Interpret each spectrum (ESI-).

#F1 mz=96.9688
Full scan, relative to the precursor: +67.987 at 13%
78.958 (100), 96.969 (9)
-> Tentative composition CH2ClO3-. A better scan would help confirm this. Confidence 0.79. tR 201 s. Collision energy 57.

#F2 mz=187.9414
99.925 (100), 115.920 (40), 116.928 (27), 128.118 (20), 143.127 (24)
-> Reads as inorganic or metal-containing ion. Confidence 0.65. tR 201 s. Collision energy 57.

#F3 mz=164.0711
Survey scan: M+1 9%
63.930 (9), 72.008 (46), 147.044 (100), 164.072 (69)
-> Assigned ions: 147.044 C9H7O2-, 72.008 C2H2NO2-. Likely formula C9H11NO2 ([M-H]-, ion C9H10NO2-). Confidence 0.79. tR 202 s. Collision energy 57.
Structure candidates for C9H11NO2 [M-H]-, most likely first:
- Phenylalanine, NC(Cc1ccccc1)C(=O)O 0.36
- not listed 0.64

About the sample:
MS platform: Thermo Q Exactive HF hybrid Orbitrap
Study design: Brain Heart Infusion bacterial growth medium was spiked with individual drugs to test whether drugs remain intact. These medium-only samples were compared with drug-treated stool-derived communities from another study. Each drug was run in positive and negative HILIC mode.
Sample metadata: treatment: Naphazolinehydrochloride; run type: medium control; medium: Brain Heart Infusion; material: bacterial growth medium; dose: 20 µM
Project: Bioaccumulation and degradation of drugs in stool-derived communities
